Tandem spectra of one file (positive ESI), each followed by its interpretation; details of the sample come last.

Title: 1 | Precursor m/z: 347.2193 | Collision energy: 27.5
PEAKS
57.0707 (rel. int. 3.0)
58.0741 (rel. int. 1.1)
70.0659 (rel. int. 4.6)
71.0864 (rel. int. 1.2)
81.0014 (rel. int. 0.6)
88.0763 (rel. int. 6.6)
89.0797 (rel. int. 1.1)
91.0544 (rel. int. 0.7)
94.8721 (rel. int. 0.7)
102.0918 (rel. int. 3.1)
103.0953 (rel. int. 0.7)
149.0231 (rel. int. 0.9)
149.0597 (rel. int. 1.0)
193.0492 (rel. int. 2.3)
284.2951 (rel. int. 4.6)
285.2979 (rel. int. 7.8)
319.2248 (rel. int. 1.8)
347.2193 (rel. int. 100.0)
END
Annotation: Neutral losses: CO to 319.2248. Low-mass fragments fit 102.0918 C5H12NO+, 91.0544 C7H7+, 88.0763 C4H10NO+. No formula scored well. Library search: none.

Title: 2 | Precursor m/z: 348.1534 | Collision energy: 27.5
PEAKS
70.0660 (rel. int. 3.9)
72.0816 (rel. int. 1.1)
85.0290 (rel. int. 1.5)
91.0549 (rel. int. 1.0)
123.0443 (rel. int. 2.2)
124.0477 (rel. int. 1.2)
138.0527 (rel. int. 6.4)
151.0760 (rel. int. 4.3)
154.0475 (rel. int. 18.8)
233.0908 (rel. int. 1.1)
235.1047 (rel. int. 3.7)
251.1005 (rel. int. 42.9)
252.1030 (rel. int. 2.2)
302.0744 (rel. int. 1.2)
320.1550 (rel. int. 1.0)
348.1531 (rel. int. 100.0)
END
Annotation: Ion C15H23N3NaO5+, likely [M+Na]+ of C15H23N3O5; structure open. Estimated probability 0.90.
Annotated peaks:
- 70.0660 C4H8N+
- 123.0443 C7H7O2+
- 138.0527 C5H9NNaO2+
- 151.0760 C9H11O2+
- 154.0475 C5H9NNaO3+
- 235.1047 C10H16N2NaO3+
- 251.1005 C10H16N2NaO4+ (loss of C5H7NO)
- 348.1531 C15H23N3NaO5+ precursor
Ranked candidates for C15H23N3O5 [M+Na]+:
- O=C(O)C1CCCN1C(=O)C1CCCN1C(=O)C1CC(O)CN1: 0.17
- CC(=O)NC(C)C(=O)N1CCCC1C(=O)N1CCCC1C(=O)O (in silico): 0.05
- something else: 0.78

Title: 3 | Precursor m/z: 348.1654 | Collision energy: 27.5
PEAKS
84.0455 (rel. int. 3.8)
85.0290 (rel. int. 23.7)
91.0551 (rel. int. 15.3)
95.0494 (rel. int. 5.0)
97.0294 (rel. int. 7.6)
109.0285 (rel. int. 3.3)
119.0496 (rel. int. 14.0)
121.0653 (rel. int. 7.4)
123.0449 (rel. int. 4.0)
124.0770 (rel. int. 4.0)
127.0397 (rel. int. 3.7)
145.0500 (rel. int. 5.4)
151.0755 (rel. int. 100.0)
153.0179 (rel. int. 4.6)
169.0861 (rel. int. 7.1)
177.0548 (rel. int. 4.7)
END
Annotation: Likely COc1cc(CCO)ccc1OC1OC(CO)C(O)C(O)C1O or a close isomer (C15H22O8, [M+NH4]+). Likely class: Organooxygen compounds. Estimated probability 0.78.
Annotated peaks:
- 85.0290 C4H5O2+
- 91.0551 C7H7+
- 95.0494 C6H7O+
- 97.0294 C5H5O2+
- 119.0496 C8H7O+
- 121.0653 C8H9O+
- 123.0449 C7H7O2+
- 145.0500 C6H9O4+
- 151.0755 C9H11O2+
- 153.0179 C7H5O4+
- 169.0861 C9H13O3+
- 177.0548 C10H9O3+
Ranked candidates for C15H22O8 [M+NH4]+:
- COc1cc(CCO)ccc1OC1OC(CO)C(O)C(O)C1O: 0.12
- COc1cc(CCOC2OC(CO)C(O)C(O)C2O)ccc1O: 0.08
- COc1ccc(CCO)cc1OC1OC(CO)C(O)C(O)C1O (in silico): 0.03
- something else: 0.77

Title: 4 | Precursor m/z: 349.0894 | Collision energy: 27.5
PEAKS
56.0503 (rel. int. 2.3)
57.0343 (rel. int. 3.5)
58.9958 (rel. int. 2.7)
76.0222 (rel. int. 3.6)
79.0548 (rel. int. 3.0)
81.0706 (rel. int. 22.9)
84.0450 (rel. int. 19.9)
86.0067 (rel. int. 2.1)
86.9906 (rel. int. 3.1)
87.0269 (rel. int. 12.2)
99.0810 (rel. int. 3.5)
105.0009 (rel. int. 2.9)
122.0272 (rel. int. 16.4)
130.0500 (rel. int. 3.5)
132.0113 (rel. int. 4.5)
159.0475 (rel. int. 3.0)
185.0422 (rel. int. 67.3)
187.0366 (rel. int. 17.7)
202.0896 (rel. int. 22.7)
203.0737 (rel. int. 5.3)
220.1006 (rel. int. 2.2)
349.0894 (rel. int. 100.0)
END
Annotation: Tentatively Coumaroyl Hexoside, O=C(C=Cc1ccc(O)cc1)OC1OC(CO)C(O)C(O)C1O or a related isomer (C15H18O8, [M+Na]+). Estimated probability 0.68.
Annotated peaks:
- 57.0343 C3H5O+
- 79.0548 C6H7+
- 81.0706 C6H9+
- 99.0810 C6H11O+
- 185.0422 C6H10NaO5+
- 187.0366 C9H8NaO3+
- 349.0894 C15H18NaO8+ precursor
Ranked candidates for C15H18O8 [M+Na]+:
- Coumaroyl Hexoside, O=C(C=Cc1ccc(O)cc1)OC1OC(CO)C(O)C(O)C1O: 0.10
- something else: 0.90

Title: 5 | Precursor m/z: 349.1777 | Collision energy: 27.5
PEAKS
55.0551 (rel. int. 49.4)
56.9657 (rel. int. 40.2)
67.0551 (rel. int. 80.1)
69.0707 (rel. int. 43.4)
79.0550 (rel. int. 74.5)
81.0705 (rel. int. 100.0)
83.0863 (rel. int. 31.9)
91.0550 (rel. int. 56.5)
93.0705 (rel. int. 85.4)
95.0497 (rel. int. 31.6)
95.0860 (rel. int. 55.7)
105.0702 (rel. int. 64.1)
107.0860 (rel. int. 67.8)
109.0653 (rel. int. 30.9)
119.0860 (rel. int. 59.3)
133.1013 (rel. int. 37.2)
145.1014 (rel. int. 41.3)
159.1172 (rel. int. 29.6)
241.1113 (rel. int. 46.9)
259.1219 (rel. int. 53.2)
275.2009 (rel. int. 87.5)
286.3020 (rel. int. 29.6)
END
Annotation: Low-mass fragments fit 159.1172 C12H15+, 145.1014 C11H13+, 133.1013 C10H13+, 119.0860 C9H11+, 109.0653 C7H9O+, 107.0860 C8H11+, 105.0702 C8H9+, 95.0860 C7H11+, 95.0497 C6H7O+, 93.0705 C7H9+. No formula scored well. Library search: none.

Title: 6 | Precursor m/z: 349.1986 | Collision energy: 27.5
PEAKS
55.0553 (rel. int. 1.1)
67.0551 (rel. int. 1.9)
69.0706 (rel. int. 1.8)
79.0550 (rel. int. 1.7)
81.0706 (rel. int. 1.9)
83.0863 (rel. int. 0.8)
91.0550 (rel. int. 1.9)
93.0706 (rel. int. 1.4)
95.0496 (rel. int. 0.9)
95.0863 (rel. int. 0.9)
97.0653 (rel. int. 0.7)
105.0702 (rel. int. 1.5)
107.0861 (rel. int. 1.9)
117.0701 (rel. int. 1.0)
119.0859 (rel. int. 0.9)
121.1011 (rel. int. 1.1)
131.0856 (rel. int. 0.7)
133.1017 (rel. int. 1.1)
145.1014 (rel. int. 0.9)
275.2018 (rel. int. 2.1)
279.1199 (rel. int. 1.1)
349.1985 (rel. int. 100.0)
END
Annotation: Ion C18H30NaO5+, likely [M+Na]+ of C18H30O5; structure open. Estimated probability 0.79.
Annotated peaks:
- 55.0553 C4H7+
- 67.0551 C5H7+
- 69.0706 C5H9+
- 79.0550 C6H7+
- 81.0706 C6H9+
- 83.0863 C6H11+
- 91.0550 C7H7+
- 93.0706 C7H9+
- 95.0496 C6H7O+
- 95.0863 C7H11+
- 97.0653 C6H9O+
- 105.0702 C8H9+
- 107.0861 C8H11+
- 117.0701 C9H9+
- 119.0859 C9H11+
- 121.1011 C9H13+
- 131.0856 C10H11+
- 133.1017 C10H13+
- 145.1014 C11H13+
- 275.2018 C18H27O2+ (loss of H3NaO3)
- 279.1199 C13H20NaO5+ (loss of C5H10)
- 349.1985 C18H30NaO5+ precursor

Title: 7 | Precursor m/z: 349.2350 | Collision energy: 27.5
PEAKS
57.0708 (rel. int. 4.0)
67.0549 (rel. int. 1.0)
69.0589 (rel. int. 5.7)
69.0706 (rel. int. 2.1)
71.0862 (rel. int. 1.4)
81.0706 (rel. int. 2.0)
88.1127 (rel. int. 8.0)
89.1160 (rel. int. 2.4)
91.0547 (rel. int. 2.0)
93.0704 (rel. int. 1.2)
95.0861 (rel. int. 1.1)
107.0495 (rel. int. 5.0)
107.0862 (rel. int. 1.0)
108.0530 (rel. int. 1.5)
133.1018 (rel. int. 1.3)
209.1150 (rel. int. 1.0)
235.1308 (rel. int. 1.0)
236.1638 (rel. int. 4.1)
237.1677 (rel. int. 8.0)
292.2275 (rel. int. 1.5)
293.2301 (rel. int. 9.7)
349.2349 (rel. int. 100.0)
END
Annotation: Low-mass fragments fit 133.1018 C10H13+, 107.0862 C8H11+, 107.0495 C7H7O+, 95.0861 C7H11+, 93.0704 C7H9+, 91.0547 C7H7+, 88.1127 C5H14N+. Often a marker: 91.0547 (benzyl or tropylium); isomers are possible. No formula scored well. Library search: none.

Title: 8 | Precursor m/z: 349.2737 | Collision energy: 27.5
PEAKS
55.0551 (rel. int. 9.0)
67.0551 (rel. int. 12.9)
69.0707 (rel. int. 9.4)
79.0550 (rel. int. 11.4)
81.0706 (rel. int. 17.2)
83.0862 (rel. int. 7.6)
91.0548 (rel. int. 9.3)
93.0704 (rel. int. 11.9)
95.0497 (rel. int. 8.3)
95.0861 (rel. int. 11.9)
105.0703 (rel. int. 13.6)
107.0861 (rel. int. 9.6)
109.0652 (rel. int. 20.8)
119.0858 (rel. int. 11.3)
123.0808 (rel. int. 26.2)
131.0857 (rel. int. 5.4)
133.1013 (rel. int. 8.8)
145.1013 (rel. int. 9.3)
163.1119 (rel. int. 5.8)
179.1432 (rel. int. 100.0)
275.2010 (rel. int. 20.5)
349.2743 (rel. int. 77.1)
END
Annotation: Tentatively 12,15-Epoxy-13,14-dimethyleicosa-10,12,14-trienoic acid, CCCCCc1oc(C=CCCCCCCCCC(=O)O)c(C)c1C or a related isomer (C22H36O3, [M+H]+). Estimated probability 0.52.
Annotated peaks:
- 55.0551 C4H7+
- 67.0551 C5H7+
- 69.0707 C5H9+
- 79.0550 C6H7+
- 81.0706 C6H9+
- 83.0862 C6H11+
- 91.0548 C7H7+
- 93.0704 C7H9+
- 95.0497 C6H7O+
- 95.0861 C7H11+
- 105.0703 C8H9+
- 107.0861 C8H11+
- 109.0652 C7H9O+
- 119.0858 C9H11+
- 123.0808 C8H11O+
- 131.0857 C10H11+
- 133.1013 C10H13+
- 145.1013 C11H13+
- 163.1119 C11H15O+
- 179.1432 C12H19O+
- 275.2010 C18H27O2+ (loss of C4H10O)
- 349.2743 C22H37O3+ precursor
Ranked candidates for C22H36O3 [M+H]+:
- 12,15-Epoxy-13,14-dimethyleicosa-10,12,14-trienoic acid, CCCCCc1oc(C=CCCCCCCCCC(=O)O)c(C)c1C: 0.52
- something else: 0.48

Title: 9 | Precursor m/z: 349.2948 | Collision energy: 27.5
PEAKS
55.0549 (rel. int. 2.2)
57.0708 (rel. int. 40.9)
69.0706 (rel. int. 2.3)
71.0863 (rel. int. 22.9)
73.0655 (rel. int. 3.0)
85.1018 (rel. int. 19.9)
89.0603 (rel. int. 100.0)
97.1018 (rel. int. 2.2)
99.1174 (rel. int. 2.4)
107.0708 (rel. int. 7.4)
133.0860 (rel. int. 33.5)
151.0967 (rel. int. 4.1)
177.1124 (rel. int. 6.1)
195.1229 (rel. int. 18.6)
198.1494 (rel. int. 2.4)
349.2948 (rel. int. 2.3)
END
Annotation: Likely 2-[2-[2-(2-undecoxyethoxy)ethoxy]ethoxy]ethanol, CCCCCCCCCCCOCCOCCOCCOCCO or a close isomer (C19H40O5, [M+H]+). Likely class: Organooxygen compounds. Estimated probability 0.72.
Annotated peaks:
- 57.0708 C4H9+
- 71.0863 C5H11+
- 85.1018 C6H13+
- 107.0708 C4H11O3+
- 151.0967 C6H15O4+
- 195.1229 C8H19O5+
- 349.2948 C19H41O5+ precursor
Ranked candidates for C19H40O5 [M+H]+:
- 2-[2-[2-(2-undecoxyethoxy)ethoxy]ethoxy]ethanol, CCCCCCCCCCCOCCOCCOCCOCCO: 0.72
- something else: 0.28

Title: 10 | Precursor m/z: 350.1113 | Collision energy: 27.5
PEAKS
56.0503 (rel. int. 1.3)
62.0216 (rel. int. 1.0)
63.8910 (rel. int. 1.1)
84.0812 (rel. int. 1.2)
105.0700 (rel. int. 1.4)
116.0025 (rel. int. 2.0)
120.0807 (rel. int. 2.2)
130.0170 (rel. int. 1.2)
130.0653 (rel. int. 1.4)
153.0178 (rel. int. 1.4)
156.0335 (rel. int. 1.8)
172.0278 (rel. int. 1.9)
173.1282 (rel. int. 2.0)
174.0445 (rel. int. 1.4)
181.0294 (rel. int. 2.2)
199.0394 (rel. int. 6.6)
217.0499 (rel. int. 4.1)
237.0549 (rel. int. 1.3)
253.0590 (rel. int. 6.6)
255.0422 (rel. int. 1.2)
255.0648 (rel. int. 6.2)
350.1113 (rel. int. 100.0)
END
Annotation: Low-mass fragments fit 130.0653 C9H8N+, 120.0807 C8H10N+, 105.0700 C8H9+, 84.0812 C5H10N+. Often a marker: 130.0653 (indole methylene), 120.0807 (phenylalanine immonium), 84.0812 (lysine or pipecolate immonium); isomers are possible. No formula scored well. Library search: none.

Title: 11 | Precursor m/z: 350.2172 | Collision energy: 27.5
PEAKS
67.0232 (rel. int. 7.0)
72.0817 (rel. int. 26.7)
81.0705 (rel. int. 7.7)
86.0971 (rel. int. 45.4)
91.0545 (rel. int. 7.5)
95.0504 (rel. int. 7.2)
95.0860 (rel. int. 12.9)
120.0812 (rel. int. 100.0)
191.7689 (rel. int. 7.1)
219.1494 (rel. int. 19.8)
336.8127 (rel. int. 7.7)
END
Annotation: Low-mass fragments fit 120.0812 C8H10N+, 95.0860 C7H11+, 91.0545 C7H7+. Often a marker: 120.0812 (phenylalanine immonium); isomers are possible. No formula scored well. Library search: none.

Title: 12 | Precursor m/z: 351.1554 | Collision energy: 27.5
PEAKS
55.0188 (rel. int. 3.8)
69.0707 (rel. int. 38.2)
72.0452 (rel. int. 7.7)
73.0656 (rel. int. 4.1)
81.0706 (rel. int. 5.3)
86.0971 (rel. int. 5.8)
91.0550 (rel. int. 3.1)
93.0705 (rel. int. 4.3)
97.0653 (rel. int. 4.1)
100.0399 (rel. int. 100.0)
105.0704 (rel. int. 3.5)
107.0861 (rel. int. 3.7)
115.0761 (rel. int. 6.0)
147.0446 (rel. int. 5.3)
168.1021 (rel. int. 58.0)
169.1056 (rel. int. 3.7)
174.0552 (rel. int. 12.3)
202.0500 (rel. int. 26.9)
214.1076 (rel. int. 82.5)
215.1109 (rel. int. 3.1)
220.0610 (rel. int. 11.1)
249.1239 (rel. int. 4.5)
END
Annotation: Tentative formulas, best first: C17H23N2O6+, score 0.58. The first would be C17H22N2O6 as [M+H]+. Assuming C17H23N2O6+: peaks explained: 249.1239 C13H17N2O3+, 220.0610 C11H10NO4+, 214.1076 C10H16NO4+, 202.0500 C11H8NO3+, 174.0552 C10H8NO2+, 168.1021 C9H14NO2+, 147.0446 C9H7O2+, 115.0761 C6H11O2+, 100.0399 C4H6NO2+, 97.0653 C6H9O+, 93.0705 C7H9+, 86.0971 C5H12N+, 81.0706 C6H9+, 73.0656 C4H9O+, 72.0452 C3H6NO+, 69.0707 C5H9+. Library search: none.

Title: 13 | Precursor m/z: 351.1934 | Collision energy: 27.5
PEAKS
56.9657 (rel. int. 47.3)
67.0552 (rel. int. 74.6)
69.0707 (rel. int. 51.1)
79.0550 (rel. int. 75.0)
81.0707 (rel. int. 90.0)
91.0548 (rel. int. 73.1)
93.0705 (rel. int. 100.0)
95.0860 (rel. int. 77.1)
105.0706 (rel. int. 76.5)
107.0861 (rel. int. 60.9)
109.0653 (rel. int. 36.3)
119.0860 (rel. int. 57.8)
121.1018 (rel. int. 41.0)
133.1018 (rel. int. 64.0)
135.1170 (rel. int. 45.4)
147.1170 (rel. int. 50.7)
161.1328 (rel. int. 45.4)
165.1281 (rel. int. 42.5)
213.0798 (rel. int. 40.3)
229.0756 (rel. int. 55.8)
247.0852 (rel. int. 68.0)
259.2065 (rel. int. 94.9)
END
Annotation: Low-mass fragments fit 165.1281 C11H17O+, 161.1328 C12H17+, 147.1170 C11H15+, 135.1170 C10H15+, 133.1018 C10H13+, 121.1018 C9H13+, 119.0860 C9H11+, 109.0653 C7H9O+, 107.0861 C8H11+, 95.0860 C7H11+, 91.0548 C7H7+. Often a marker: 91.0548 (benzyl or tropylium); isomers are possible. No formula scored well. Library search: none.

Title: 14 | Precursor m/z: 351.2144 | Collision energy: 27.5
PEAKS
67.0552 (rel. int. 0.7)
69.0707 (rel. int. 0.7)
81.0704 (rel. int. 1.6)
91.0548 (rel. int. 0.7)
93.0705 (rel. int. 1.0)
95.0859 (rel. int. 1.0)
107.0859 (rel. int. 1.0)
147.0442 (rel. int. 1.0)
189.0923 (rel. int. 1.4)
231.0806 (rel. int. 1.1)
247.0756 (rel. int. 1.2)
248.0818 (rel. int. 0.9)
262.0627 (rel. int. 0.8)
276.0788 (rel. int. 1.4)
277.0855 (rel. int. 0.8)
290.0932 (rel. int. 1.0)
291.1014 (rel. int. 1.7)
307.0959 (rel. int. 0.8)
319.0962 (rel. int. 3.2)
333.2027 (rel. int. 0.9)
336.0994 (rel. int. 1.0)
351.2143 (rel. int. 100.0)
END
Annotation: Tentative composition C18H32NaO5+. The call may need more than this one scan.

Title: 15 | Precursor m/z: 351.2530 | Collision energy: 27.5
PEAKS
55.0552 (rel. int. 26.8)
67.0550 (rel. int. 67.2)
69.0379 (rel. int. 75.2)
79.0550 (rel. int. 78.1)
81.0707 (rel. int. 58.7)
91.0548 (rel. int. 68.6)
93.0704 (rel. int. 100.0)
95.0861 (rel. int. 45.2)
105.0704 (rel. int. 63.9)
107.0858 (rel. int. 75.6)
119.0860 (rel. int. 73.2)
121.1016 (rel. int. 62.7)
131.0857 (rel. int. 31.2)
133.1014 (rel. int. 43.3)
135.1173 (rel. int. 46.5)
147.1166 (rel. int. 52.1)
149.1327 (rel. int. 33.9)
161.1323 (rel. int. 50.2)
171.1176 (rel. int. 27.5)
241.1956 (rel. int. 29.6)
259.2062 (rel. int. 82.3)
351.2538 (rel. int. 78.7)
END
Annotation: Ion C21H35O4+, likely [M+H]+ of C21H34O4; structure open. Estimated probability 0.91.
Annotated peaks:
- 55.0552 C4H7+
- 67.0550 C5H7+
- 79.0550 C6H7+
- 81.0707 C6H9+
- 91.0548 C7H7+
- 93.0704 C7H9+
- 95.0861 C7H11+
- 105.0704 C8H9+
- 107.0858 C8H11+
- 119.0860 C9H11+
- 121.1016 C9H13+
- 131.0857 C10H11+
- 133.1014 C10H13+
- 135.1173 C10H15+
- 147.1166 C11H15+
- 149.1327 C11H17+
- 161.1323 C12H17+
- 171.1176 C13H15+
- 241.1956 C18H25+
- 259.2062 C18H27O+ (loss of C3H8O3)
- 351.2538 C21H35O4+ precursor

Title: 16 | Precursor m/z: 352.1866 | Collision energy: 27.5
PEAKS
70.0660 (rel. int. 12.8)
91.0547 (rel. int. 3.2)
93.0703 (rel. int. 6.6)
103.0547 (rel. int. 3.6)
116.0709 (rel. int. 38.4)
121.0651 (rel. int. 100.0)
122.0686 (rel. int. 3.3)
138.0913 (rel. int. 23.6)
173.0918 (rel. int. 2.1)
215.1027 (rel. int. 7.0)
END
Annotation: Tentative formulas, best first: C17H26N3O5+, score 0.89. The first would be C17H25N3O5 as [M+H]+. Assuming C17H26N3O5+: peaks explained: 215.1027 C9H15N2O4+, 138.0913 C8H12NO+, 121.0651 C8H9O+, 116.0709 C5H10NO2+, 93.0703 C7H9+, 70.0660 C4H8N+. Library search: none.

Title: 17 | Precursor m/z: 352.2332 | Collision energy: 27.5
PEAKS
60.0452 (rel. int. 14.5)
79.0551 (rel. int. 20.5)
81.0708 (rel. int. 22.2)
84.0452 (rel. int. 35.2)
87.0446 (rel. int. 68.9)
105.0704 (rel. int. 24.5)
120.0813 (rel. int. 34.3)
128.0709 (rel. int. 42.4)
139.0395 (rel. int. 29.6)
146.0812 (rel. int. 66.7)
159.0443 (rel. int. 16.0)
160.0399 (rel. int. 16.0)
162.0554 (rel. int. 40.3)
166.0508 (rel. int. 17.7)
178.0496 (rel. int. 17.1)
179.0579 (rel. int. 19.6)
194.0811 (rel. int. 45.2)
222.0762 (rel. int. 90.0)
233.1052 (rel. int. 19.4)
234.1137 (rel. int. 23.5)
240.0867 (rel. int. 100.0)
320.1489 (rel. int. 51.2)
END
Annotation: Low-mass fragments fit 146.0812 C6H12NO3+, 139.0395 C7H7O3+, 128.0709 C6H10NO2+, 120.0813 C8H10N+, 105.0704 C8H9+, 87.0446 C4H7O2+. Often a marker: 120.0813 (phenylalanine immonium); isomers are possible. No formula scored well. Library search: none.

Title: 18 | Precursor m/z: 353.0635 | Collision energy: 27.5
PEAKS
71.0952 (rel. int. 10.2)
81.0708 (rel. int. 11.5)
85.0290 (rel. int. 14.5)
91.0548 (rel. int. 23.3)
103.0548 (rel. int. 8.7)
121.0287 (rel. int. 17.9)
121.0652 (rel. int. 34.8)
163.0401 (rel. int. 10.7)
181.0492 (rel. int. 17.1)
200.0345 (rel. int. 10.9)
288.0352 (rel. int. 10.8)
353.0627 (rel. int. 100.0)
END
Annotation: Tentative composition C17H14NaO7+. Estimated probability 0.68.
Annotated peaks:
- 81.0708 C6H9+
- 85.0290 C4H5O2+
- 91.0548 C7H7+
- 103.0548 C8H7+
- 121.0287 C7H5O2+
- 121.0652 C8H9O+
- 163.0401 C9H7O3+
- 181.0492 C9H9O4+
- 353.0627 C17H14NaO7+ precursor

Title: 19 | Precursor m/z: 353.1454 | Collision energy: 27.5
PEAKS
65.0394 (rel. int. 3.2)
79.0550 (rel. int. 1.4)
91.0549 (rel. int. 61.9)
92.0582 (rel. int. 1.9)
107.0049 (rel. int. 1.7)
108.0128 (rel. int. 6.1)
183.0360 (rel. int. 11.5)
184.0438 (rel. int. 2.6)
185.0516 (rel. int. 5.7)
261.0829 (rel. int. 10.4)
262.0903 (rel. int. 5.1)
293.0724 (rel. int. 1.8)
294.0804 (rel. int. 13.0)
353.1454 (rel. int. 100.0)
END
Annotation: Best structure, with high confidence: Benzyltriphenylphosphonium, c1ccc(C[P+](c2ccccc2)(c2ccccc2)c2ccccc2)cc1 (C25H22P, [M]+).

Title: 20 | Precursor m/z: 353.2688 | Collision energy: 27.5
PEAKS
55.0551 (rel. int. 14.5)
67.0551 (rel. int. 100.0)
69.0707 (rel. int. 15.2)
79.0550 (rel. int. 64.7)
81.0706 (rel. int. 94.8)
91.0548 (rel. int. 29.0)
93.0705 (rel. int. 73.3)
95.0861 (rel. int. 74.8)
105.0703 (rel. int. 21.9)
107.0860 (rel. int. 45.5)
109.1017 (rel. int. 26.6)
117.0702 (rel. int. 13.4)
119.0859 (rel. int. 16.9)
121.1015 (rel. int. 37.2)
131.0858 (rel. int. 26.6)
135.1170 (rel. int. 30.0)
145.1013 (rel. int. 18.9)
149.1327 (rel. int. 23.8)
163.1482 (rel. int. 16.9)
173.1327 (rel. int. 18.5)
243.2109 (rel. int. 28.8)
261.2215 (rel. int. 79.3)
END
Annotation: A weak lead: MG 18:3, C21H36O4, [M+H]+. Estimated probability 0.57.
Annotated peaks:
- 55.0551 C4H7+
- 67.0551 C5H7+
- 69.0707 C5H9+
- 79.0550 C6H7+
- 81.0706 C6H9+
- 91.0548 C7H7+
- 93.0705 C7H9+
- 95.0861 C7H11+
- 105.0703 C8H9+
- 107.0860 C8H11+
- 109.1017 C8H13+
- 117.0702 C9H9+
- 119.0859 C9H11+
- 121.1015 C9H13+
- 131.0858 C10H11+
- 135.1170 C10H15+
- 145.1013 C11H13+
- 149.1327 C11H17+
- 163.1482 C12H19+
- 173.1327 C13H17+
- 243.2109 C18H27+
- 261.2215 C18H29O+ (loss of C3H8O3)

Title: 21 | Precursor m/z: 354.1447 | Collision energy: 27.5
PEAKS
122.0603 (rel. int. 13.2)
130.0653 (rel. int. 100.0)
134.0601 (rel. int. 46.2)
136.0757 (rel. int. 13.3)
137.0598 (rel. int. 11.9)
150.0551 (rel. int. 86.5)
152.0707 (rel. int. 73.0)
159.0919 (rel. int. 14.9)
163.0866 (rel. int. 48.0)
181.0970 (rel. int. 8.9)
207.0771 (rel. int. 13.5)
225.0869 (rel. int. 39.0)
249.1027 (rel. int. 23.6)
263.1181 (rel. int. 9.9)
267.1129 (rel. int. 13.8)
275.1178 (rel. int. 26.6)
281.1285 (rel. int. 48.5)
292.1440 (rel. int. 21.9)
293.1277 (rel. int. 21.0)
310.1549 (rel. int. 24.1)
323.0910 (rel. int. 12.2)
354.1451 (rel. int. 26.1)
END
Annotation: Ion C19H20N3O4+, likely [M+H]+ of C19H19N3O4; structure open. Estimated probability 0.86.
Annotated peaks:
- 122.0603 C7H8NO+
- 130.0653 C9H8N+
- 134.0601 C8H8NO+
- 136.0757 C8H10NO+
- 137.0598 C8H9O2+
- 150.0551 C8H8NO2+
- 152.0707 C8H10NO2+
- 159.0919 C10H11N2+
- 163.0866 C9H11N2O+
- 181.0970 C9H13N2O2+
- 207.0771 C10H11N2O3+
- 225.0869 C10H13N2O4+
- 249.1027 C16H13N2O+
- 263.1181 C17H15N2O+ (loss of C2H5NO3)
- 267.1129 C16H15N2O2+ (loss of C3H5NO2)
- 275.1178 C18H15N2O+ (loss of CH5NO3)
- 281.1285 C17H17N2O2+ (loss of C2H3NO2)
- 292.1440 C18H18N3O+ (loss of CH2O3)
- 310.1549 C18H20N3O2+ (loss of CO2)
- 354.1451 C19H20N3O4+ precursor
Ranked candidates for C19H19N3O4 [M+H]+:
- Cc1ncc(CO)c(C2NC(C(=O)O)Cc3c2[nH]c2ccccc32)c1O: 0.46
- Cc1ncc(CO)c(C=NC(Cc2c[nH]c3ccccc23)C(=O)O)c1O: 0.09
- O=C(O)C1=CC(=CC=NC(Cc2c[nH]c3ccccc23)C(=O)O)CCN1: 0.03
- something else: 0.42

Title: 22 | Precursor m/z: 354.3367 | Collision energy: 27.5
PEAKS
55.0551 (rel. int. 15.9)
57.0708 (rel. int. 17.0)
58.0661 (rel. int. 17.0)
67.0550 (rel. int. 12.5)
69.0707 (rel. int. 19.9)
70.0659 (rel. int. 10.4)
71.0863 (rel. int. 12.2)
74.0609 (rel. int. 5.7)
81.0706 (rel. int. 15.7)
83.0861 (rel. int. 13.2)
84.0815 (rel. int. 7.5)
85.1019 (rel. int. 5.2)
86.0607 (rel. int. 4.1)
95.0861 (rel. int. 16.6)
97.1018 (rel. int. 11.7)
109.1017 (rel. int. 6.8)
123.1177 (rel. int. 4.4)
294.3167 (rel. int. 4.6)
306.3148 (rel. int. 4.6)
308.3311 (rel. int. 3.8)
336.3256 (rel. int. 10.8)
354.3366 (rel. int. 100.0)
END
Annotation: Ion C22H44NO2+, likely [M+H]+ of C22H43NO2; structure open. Estimated probability 0.75.
Annotated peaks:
- 55.0551 C4H7+
- 57.0708 C4H9+
- 58.0661 C3H8N+
- 67.0550 C5H7+
- 69.0707 C5H9+
- 70.0659 C4H8N+
- 71.0863 C5H11+
- 74.0609 C3H8NO+
- 81.0706 C6H9+
- 83.0861 C6H11+
- 84.0815 C5H10N+
- 85.1019 C6H13+
- 86.0607 C4H8NO+
- 95.0861 C7H11+
- 97.1018 C7H13+
- 109.1017 C8H13+
- 123.1177 C9H15+
- 294.3167 C20H40N+ (loss of C2H4O2)
- 308.3311 C21H42N+ (loss of CH2O2)
- 336.3256 C22H42NO+ (loss of H2O)
- 354.3366 C22H44NO2+ precursor

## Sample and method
Organism listed for the study: Persicaria chinensis
MS platform: Q Exactive
Project: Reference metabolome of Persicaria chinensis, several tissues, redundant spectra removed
